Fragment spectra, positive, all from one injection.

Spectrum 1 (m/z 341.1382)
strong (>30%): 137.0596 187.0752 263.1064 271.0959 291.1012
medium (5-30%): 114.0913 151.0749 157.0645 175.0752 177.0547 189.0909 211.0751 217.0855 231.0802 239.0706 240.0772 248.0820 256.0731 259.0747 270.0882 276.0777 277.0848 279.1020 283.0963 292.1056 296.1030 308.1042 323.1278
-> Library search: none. Formula: undetermined. Low-mass fragments fit 114.0913 C6H12NO+. RT = 3.0 min

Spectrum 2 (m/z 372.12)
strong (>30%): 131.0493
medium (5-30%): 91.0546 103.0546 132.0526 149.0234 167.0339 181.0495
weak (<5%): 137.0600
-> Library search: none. Formula: undetermined. Low-mass fragments fit 103.0546 C8H7+, 91.0546 C7H7+. RT = 3.0 min

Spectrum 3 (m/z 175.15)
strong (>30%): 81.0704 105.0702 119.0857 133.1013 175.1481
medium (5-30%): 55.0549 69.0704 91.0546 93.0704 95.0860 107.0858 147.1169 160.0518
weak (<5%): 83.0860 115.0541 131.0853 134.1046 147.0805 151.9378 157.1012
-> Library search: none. Formula: undetermined. Low-mass fragments fit 147.1169 C11H15+, 133.1013 C10H13+, 119.0857 C9H11+, 107.0858 C8H11+, 105.0702 C8H9+, 95.0860 C7H11+, 93.0704 C7H9+, 91.0546 C7H7+, 83.0860 C6H11+, 81.0704 C6H9+, 69.0704 C5H9+, 55.0549 C4H7+. RT = 3.1 min

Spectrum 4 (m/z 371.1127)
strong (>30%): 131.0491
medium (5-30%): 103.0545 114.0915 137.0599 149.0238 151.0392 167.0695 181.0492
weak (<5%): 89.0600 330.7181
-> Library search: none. Formula: undetermined. Low-mass fragments fit 114.0915 C6H12NO+, 103.0545 C8H7+. RT = 3.1 min

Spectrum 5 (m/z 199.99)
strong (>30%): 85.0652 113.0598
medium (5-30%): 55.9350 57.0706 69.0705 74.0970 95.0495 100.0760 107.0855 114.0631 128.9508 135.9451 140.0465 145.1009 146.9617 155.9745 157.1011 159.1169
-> Reads as iron adduct ion (FeC4H13O3Cl+). This scan alone may not settle the call. (p = 0.92). RT = 3.1 min

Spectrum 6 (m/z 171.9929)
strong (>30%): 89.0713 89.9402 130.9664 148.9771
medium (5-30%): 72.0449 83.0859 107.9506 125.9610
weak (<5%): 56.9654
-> Reads as inorganic or metal-containing ion. (p = 0.80). RT = 3.1 min

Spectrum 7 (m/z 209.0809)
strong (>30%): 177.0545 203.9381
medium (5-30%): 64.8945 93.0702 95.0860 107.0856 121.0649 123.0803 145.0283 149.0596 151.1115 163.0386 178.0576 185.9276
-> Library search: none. Formula: undetermined. Low-mass fragments fit 123.0803 C8H11O+, 121.0649 C8H9O+, 107.0856 C8H11+, 95.0860 C7H11+, 93.0702 C7H9+. RT = 3.1 min

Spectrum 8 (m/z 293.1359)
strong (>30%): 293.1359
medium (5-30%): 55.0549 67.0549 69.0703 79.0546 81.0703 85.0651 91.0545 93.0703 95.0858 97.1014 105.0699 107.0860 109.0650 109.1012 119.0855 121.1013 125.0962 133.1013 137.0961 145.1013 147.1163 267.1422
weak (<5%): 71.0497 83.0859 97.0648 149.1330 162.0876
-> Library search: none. Formula: undetermined. Low-mass fragments fit 149.1330 C11H17+, 137.0961 C9H13O+, 133.1013 C10H13+, 125.0962 C8H13O+, 119.0855 C9H11+, 109.1012 C8H13+, 109.0650 C7H9O+, 107.0860 C8H11+, 105.0699 C8H9+, 97.1014 C7H13+, 97.0648 C6H9O+, 95.0858 C7H11+, 93.0703 C7H9+, 91.0545 C7H7+, 85.0651 C5H9O+, 83.0859 C6H11+, 81.0703 C6H9+, 79.0546 C6H7+, 71.0497 C4H7O+, 69.0703 C5H9+, 67.0549 C5H7+, 55.0549 C4H7+. Possible markers: 91.0545 (benzyl or tropylium). RT = 3.1 min

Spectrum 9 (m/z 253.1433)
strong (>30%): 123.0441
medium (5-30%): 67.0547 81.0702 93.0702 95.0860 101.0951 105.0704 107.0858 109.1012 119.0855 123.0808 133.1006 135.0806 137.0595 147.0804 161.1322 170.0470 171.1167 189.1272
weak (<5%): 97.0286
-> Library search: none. Formula: undetermined. Low-mass fragments fit 161.1322 C12H17+, 135.0806 C9H11O+, 123.0808 C8H11O+, 123.0441 C7H7O2+, 119.0855 C9H11+, 109.1012 C8H13+, 107.0858 C8H11+, 105.0704 C8H9+, 95.0860 C7H11+, 93.0702 C7H9+, 81.0702 C6H9+, 67.0547 C5H7+. RT = 3.1 min

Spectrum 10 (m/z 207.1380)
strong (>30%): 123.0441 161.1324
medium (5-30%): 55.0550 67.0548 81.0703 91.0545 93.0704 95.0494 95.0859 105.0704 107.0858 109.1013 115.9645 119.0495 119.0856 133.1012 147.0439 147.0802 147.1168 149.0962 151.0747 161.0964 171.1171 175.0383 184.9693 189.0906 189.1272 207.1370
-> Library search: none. Formula: undetermined. Low-mass fragments fit 161.1324 C12H17+, 149.0962 C10H13O+, 147.1168 C11H15+, 133.1012 C10H13+, 123.0441 C7H7O2+, 119.0856 C9H11+, 109.1013 C8H13+, 107.0858 C8H11+, 105.0704 C8H9+, 95.0859 C7H11+, 95.0494 C6H7O+, 93.0704 C7H9+, 91.0545 C7H7+, 81.0703 C6H9+, 67.0548 C5H7+. RT = 3.1 min

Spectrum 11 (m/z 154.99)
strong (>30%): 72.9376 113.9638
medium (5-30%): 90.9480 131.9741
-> Reads as inorganic or metal-containing ion. (p = 0.80). RT = 3.2 min

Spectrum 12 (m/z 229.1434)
strong (>30%): 67.0548 81.0702 109.1014 147.1168
medium (5-30%): 57.0341 57.9054 58.9211 69.0703 71.0498 83.0857 91.0547 95.0856 105.0697 107.0858 113.0601 119.0857 121.1022 123.1169 133.0784 155.0700 157.1012 165.1275 175.1119 183.0666 198.0878 229.1417
weak (<5%): 93.0701 106.9299
-> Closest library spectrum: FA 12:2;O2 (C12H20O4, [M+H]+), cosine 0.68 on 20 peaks; too weak to name it. Formula: undetermined. Low-mass fragments fit 165.1275 C11H17O+, 123.1169 C9H15+, 113.0601 C6H9O2+, 109.1014 C8H13+, 107.0858 C8H11+, 95.0856 C7H11+, 83.0857 C6H11+, 81.0702 C6H9+, 71.0498 C4H7O+, 69.0703 C5H9+, 67.0548 C5H7+, 57.0341 C3H5O+. RT = 3.2 min

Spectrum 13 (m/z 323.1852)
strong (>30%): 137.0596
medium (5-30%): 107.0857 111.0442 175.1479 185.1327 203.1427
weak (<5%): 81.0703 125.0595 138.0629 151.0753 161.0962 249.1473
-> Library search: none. Formula: undetermined. Low-mass fragments fit 111.0442 C6H7O2+, 107.0857 C8H11+. RT = 3.2 min

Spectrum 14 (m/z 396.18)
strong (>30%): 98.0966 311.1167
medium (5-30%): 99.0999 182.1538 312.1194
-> Tentatively CC(C)CC(=O)N1CCCC(COc2cccc3c2C(N)=NS(=O)(=O)N3)C1 (C18H26N4O4S, [M+H]+). What was isolated is the M+1 isotope of that ion. (p = 0.62). RT = 3.2 min

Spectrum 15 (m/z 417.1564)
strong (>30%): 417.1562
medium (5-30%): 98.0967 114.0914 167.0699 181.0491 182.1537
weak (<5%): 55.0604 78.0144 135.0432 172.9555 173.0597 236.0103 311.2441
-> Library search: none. Formula: undetermined. Low-mass fragments fit 114.0914 C6H12NO+, 98.0967 C6H12N+. RT = 3.2 min

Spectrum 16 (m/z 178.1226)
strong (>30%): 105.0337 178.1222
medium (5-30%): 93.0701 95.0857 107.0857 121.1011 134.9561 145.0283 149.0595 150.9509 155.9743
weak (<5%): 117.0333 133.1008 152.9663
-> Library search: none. Formula: undetermined. Low-mass fragments fit 107.0857 C8H11+, 95.0857 C7H11+, 93.0701 C7H9+. RT = 3.2 min

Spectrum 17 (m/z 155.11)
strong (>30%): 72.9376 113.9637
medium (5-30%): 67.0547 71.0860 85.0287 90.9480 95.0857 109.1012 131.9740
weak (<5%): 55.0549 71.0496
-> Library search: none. Formula: undetermined. RT = 3.2 min

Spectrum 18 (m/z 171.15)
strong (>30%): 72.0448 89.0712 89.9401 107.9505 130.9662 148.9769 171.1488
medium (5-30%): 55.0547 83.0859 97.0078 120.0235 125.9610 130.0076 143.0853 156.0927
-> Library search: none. Formula: undetermined. Low-mass fragments fit 89.0712 C3H9N2O+, 83.0859 C6H11+, 72.0448 C3H6NO+, 55.0547 C4H7+. RT = 3.2 min

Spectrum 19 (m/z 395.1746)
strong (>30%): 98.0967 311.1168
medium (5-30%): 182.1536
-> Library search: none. Formula: undetermined. Low-mass fragments fit 98.0967 C6H12N+. RT = 3.2 min

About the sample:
Species: Euphorbiaceae
Acquired on: Q-Exactive Plus
Preparation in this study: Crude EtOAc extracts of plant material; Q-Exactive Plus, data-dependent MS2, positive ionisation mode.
Extract: ethyl acetate
Material: plant crude extract
Setting: New Caledonia
Method: Q-Exactive Plus, ddMS2, positive mode
Title: New Caledonian Euphorbiaceae part1
Accession: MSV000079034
